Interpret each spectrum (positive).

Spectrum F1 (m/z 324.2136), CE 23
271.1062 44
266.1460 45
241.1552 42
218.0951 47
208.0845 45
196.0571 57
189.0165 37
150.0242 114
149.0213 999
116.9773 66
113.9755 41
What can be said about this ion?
Fragment formulas: 196.0571 C9H10NO4+, 149.0213 C8H5O3+. Tentative composition C18H30NO4+. Class: Benzene and substituted derivatives. Observed at 7.1 min.

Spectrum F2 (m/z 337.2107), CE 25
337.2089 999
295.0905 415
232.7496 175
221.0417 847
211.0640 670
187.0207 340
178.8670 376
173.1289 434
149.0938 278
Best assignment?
The ion is C21H30NaO2+. This ion alone may not settle the call. Much of the strong signal is not assigned to this ion. Observed at 7.0 min.

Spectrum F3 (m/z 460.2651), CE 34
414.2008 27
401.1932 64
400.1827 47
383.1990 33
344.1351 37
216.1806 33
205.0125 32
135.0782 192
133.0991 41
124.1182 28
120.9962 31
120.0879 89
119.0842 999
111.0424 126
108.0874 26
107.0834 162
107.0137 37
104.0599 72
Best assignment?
Fragments: 401.1932 C23H29O6+, 135.0782 C9H11O+, 133.0991 C10H13+, 119.0842 C9H11+, 111.0424 C6H7O2+, 107.0834 C8H11+. Tentative composition C26H38NO6+. Observed at 6.8 min.

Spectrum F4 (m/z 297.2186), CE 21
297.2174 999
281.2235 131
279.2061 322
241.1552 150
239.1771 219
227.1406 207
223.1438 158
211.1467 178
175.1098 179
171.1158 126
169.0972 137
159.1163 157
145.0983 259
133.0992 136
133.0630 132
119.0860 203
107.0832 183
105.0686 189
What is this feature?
Neutral losses: H2O to 279.2061, C4H8 to 241.1552. Fragment formulas: 279.2061 C21H27+, 239.1771 C18H23+. Tentative composition C21H29O+. Observed at 7.0 min.

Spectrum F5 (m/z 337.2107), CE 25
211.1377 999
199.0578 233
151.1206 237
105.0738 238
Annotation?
The ion is C21H30NaO2+. This ion alone may not settle the call. Much of the strong signal is not assigned to this ion. Observed at 6.8 min.

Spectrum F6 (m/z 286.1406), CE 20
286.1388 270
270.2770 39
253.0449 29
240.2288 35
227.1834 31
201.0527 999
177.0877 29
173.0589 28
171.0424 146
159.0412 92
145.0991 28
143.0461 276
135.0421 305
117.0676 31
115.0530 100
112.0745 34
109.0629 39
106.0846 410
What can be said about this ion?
[M+H]+ of C17H19NO3, probably Piperine, O=C(C=CC=Cc1ccc2c(c1)OCO2)N1CCCCC1. Class: Benzodioxoles. Observed at 6.9 min.
Structure candidates for C17H19NO3 [M+H]+, most likely first: Piperine, O=C(C=CC=Cc1ccc2c(c1)OCO2)N1CCCCC1 (0.88); other (0.12)

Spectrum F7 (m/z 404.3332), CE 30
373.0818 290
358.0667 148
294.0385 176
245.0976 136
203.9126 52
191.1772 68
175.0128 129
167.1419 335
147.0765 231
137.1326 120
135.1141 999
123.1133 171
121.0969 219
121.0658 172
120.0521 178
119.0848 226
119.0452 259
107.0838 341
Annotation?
Tentative composition C22H46NO5+. This scan alone may not settle the call. Much of the strong signal is not assigned to this ion. Observed at 7.0 min.

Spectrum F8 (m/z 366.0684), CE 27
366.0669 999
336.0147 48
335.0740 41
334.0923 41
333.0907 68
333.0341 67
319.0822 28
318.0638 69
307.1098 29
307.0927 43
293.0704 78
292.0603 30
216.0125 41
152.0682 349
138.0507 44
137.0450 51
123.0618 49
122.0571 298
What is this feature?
Neutral losses: CH4S to 318.0638. Peaks explained: 318.0638 C15H10F2N3O3+, 152.0682 C8H10NO2+. The ion is C16H14F2N3O3S+. Class: Benzimidazoles. Observed at 7.0 min.
Structure candidates for C16H15F2N3O4S [M+H-H2O]+, most likely first: Pantoprazole, COc1ccnc(CS(=O)c2nc3cc(OC(F)F)ccc3[nH]2)c1OC (0.30); other (0.70)

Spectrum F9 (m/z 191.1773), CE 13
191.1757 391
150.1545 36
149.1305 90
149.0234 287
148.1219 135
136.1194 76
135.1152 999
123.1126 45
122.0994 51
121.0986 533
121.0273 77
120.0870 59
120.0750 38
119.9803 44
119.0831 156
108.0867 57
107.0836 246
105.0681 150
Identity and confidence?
Neutral losses: C4H8 to 135.1152. The ion is C14H23+. This scan alone may not settle the call. Observed at 7.0 min.
Structure candidates for C14H24O [M+H-H2O]+, most likely first: CC(C)=CC1(O)C2(C)CCC(C2)C1(C)C (0.08); 2-methyl-4-(2,6,6-trimethylcyclohexen-1-yl)but-3-en-2-ol, CC1=C(C=CC(C)(C)O)C(C)(C)CCC1 (0.04); 1,2,3,3,5,6-hexamethylbicyclo[2.2.2]oct-5-en-2-ol, CC1=C(C)C2(C)CCC1C(C)(C)C2(C)O (0.03); other (0.85)

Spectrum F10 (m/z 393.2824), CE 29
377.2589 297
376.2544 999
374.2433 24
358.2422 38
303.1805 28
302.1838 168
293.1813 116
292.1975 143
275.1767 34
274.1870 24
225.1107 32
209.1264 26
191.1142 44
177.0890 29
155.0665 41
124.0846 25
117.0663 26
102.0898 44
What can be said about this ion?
Neutral losses: NH3 to 376.2544. Peaks explained: 376.2544 C21H34N3O3+, 293.1813 C16H25N2O3+, 292.1975 C16H26N3O2+, 102.0898 C5H12NO+. Ion C21H37N4O3+, likely [M+NH4]+ of C21H33N3O3; structure open. Class: Benzene and substituted derivatives. Observed at 6.9 min.
Structure candidates for C21H33N3O3 [M+NH4]+, most likely first: CC(C)(C)C(=O)Nc1cc(NC(=O)C(C)(C)C)cc(NC(=O)C(C)(C)C)c1 (0.53); N-[3,5-bis(2-methylbutanoylamino)phenyl]-2-methylbutanamide, CCC(C)C(=O)Nc1cc(NC(=O)C(C)CC)cc(NC(=O)C(C)CC)c1 (0.05); other (0.42)

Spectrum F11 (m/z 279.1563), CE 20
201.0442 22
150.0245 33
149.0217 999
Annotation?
Ion C16H23O4+, likely [M+H]+ of C16H22O4; structure open. Observed at 7.1 min.
Structure candidates for C16H22O4 [M+H]+, most likely first: Dibutyl phthalate, CCCCOC(=O)c1ccccc1C(=O)OCCCC (0.37); Diisobutyl phthalate, CC(C)COC(=O)c1ccccc1C(=O)OCC(C)C (0.03); other (0.60)

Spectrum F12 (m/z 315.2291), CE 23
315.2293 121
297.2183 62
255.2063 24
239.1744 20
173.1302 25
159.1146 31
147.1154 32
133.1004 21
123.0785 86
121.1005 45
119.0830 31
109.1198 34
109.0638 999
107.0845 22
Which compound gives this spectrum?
Fragments: 297.2183 C21H29O+, 123.0785 C8H11O+, 121.1005 C9H13+, 109.0638 C7H9O+. [M+H]+ of C21H30O2; best candidate, uncertain: progesterone, CC(=O)C1CCC2C3CCC4=CC(=O)CCC4(C)C3CCC12C. Class: Steroids and steroid derivatives. Observed at 7.1 min.
Structure candidates for C21H30O2 [M+H]+, most likely first: progesterone, CC(=O)C1CCC2C3CCC4=CC(=O)CCC4(C)C3CCC12C (0.59); C=C1CCC(O)CC1=CC=C1CCCC2(C)C(C(C)=O)CCC12 (0.08); CC(=O)C1CCC2C1CCC1(C)C2CCC2=CC(=O)CCC21C (0.07); CC(C)C12CCC3C(CCC4=CC(=O)CCC43C)C1CCC2=O (0.04); other (0.22)

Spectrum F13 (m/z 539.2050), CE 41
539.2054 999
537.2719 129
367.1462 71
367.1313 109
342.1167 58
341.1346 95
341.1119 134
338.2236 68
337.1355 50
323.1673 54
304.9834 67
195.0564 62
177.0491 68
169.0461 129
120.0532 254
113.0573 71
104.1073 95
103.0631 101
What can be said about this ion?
Tentative composition C24H36NaO12+. This ion alone may not settle the call. Observed at 6.9 min.

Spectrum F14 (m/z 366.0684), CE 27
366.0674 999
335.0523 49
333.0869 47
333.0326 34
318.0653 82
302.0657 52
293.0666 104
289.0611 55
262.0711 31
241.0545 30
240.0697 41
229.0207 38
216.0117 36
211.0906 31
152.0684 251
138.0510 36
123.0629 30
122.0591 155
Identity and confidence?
Neutral losses: CH4S to 318.0653. Main product ions: 289.0611 C14H13N2O3S+, 241.0545 C14H7F2N2+, 152.0684 C8H10NO2+. [M+H-H2O]+ of C16H15F2N3O4S; best candidate, uncertain: Pantoprazole, COc1ccnc(CS(=O)c2nc3cc(OC(F)F)ccc3[nH]2)c1OC. Class: Benzimidazoles. Observed at 6.8 min.
Structure candidates for C16H15F2N3O4S [M+H-H2O]+, most likely first: Pantoprazole, COc1ccnc(CS(=O)c2nc3cc(OC(F)F)ccc3[nH]2)c1OC (0.61); other (0.39)

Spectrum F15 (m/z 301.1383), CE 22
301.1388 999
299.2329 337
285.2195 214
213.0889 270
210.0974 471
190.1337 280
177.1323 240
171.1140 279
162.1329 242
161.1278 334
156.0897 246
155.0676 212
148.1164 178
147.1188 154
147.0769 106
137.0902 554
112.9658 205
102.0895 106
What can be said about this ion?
Tentative composition C16H22NaO4+. This scan alone may not settle the call. Observed at 7.0 min.

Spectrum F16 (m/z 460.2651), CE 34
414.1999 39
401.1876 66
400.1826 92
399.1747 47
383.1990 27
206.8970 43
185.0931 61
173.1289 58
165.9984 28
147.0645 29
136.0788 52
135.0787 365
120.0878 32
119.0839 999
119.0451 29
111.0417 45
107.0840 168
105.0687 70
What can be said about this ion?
Fragments: 135.0787 C9H11O+, 119.0839 C9H11+, 107.0840 C8H11+, 105.0687 C8H9+. Tentative composition C26H38NO6+. Observed at 7.0 min.

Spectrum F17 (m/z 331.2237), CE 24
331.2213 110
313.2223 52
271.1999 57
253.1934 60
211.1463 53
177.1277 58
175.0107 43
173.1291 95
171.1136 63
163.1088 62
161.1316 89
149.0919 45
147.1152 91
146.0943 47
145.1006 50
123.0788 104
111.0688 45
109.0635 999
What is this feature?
Fragment formulas: 253.1934 C19H25+, 163.1088 C11H15O+, 161.1316 C12H17+, 147.1152 C11H15+, 123.0788 C8H11O+, 109.0635 C7H9O+. [M+H]+ of C21H30O3; best candidate, uncertain: hydroxyprogesterone, CC(=O)C1(O)CCC2C3CCC4=CC(=O)CCC4(C)C3CCC21C. Observed at 7.0 min.
Structure candidates for C21H30O3 [M+H]+, most likely first: hydroxyprogesterone, CC(=O)C1(O)CCC2C3CCC4=CC(=O)CCC4(C)C3CCC21C (0.54); 16alpha-hydroxyprogesterone, CC(=O)C1C(O)CC2C3CCC4=CC(=O)CCC4(C)C3CCC21C (0.11); CC(=O)C1CCC2(O)C3CCC4=CC(=O)CCC4(C)C3CCC12C (0.05); CC(=O)C1(O)CC(C)C2C3CCC4=CC(=O)CCC4C3CCC21C (0.05); 15beta-Hydroxyprogesterone, CC(=O)C1CC(O)C2C3CCC4=CC(=O)CCC4(C)C3CCC12C (0.03); other (0.22)

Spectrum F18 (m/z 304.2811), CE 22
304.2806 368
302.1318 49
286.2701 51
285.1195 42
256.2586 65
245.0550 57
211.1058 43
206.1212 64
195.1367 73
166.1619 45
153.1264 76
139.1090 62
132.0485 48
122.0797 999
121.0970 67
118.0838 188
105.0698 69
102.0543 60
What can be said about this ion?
Fragment formulas: 153.1264 C10H17O+, 122.0797 C4H12NO3+, 102.0543 C4H8NO2+. Tentative composition C17H38NO3+. Observed at 7.0 min.

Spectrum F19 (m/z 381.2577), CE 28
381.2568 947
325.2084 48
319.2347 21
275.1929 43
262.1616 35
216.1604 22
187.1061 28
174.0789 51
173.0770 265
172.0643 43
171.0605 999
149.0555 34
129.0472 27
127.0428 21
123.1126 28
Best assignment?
Assigned ions: 173.0770 C6H14NaO4+, 171.0605 C6H12NaO4+. Tentative composition C20H38NaO5+. Observed at 7.0 min.

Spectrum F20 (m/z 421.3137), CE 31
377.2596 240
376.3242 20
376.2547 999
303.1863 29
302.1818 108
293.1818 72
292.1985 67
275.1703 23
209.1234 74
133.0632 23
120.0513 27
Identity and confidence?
Neutral losses: C2H7N to 376.2547. Formula candidates: C23H41N4O3+ (49% of fragment height). Observed at 7.1 min.

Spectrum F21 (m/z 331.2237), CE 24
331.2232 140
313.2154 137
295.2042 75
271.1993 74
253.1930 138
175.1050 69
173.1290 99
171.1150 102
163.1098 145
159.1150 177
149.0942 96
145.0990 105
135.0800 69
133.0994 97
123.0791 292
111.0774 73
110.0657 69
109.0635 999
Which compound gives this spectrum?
Peaks explained: 159.1150 C12H15+, 123.0791 C8H11O+, 109.0635 C7H9O+. [M+H]+ of C21H30O3; best candidate, uncertain: hydroxyprogesterone, CC(=O)C1(O)CCC2C3CCC4=CC(=O)CCC4(C)C3CCC21C. Class: Steroids and steroid derivatives. Observed at 6.8 min.
Structure candidates for C21H30O3 [M+H]+, most likely first: hydroxyprogesterone, CC(=O)C1(O)CCC2C3CCC4=CC(=O)CCC4(C)C3CCC21C (0.54); 16alpha-hydroxyprogesterone, CC(=O)C1C(O)CC2C3CCC4=CC(=O)CCC4(C)C3CCC21C (0.11); CC(=O)C1CCC2(O)C3CCC4=CC(=O)CCC4(C)C3CCC12C (0.05); CC(=O)C1(O)CC(C)C2C3CCC4=CC(=O)CCC4C3CCC21C (0.05); 15beta-Hydroxyprogesterone, CC(=O)C1CC(O)C2C3CCC4=CC(=O)CCC4(C)C3CCC12C (0.03); other (0.22)

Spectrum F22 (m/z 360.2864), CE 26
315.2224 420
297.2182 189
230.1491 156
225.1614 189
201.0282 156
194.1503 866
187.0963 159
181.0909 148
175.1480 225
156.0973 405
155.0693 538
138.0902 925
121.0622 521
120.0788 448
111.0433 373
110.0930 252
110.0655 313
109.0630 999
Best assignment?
Main product ions: 138.0902 C8H12NO+, 120.0788 C8H10N+, 111.0433 C6H7O2+, 109.0630 C7H9O+. Tentative composition C23H38NO2+. Much of the strong signal is not assigned to this ion. Observed at 7.0 min.

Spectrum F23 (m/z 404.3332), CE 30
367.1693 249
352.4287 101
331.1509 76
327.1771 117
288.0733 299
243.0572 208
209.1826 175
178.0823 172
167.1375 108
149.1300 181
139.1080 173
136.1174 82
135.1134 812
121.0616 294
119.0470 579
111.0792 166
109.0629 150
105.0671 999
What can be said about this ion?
Tentative composition C22H46NO5+. This scan alone may not settle the call. Much of the strong signal is not assigned to this ion. Observed at 6.8 min.

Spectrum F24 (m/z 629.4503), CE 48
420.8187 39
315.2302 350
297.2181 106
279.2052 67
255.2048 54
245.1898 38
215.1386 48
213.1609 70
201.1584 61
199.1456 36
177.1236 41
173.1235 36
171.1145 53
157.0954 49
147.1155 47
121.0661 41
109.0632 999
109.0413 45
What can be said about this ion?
The ion is C42H61O4+. This scan alone may not settle the call. Observed at 7.0 min.
Structure candidates for C21H30O2 [2M+H]+, most likely first: progesterone, CC(=O)C1CCC2C3CCC4=CC(=O)CCC4(C)C3CCC12C (0.30); CCCC12CCC3C(CCC4=CC(=O)CCC43C)C1CCC2=O (0.08); CC1OC12CCC1C3CCC4=CC(=O)CCC4(C)C3CCC12C (0.05); CC(C)C12CCC3C(CCC4=CC(=O)CCC43C)C1CCC2=O (0.05); CCC12CCC3C(CCC4=CC(=O)CCC43C)C1CCC2C=O (0.04); other (0.48)

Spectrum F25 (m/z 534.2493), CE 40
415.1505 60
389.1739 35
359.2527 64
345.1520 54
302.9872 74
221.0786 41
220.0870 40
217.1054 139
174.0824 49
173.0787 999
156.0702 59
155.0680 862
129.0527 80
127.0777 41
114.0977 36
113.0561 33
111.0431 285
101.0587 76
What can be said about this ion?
Low-mass fragments fit 111.0431 C6H7O2+, 101.0587 C5H9O2+. Observed at 6.9 min.

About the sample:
Species: Homo sapiens
Mass spectrometer: Agilent 6550 QTOF
Method: RPLC positive mode
Material: follicular fluid
Sample: sample source: Follicular fluid; fertility status: Control
Dataset: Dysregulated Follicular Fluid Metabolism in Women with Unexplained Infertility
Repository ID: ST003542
